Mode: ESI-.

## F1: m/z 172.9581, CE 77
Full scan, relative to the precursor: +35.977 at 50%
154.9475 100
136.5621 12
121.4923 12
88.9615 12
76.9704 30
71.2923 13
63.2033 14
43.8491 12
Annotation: Ion formula probably C2H5O5S2-. A better scan would help confirm this. Elutes at 511 s.
Peak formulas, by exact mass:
  154.9475: C2H3O4S2- (H2O lost)
  76.9704: CHO2S- (CH4O3S lost)

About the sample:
Species: Escherichia coli
Acquired on: Thermo Orbitrap Exploris 240
Time: 0 h
Material: bacterial cell pellet
Treatment: untreated growth control
Strain: clinical isolate
Title: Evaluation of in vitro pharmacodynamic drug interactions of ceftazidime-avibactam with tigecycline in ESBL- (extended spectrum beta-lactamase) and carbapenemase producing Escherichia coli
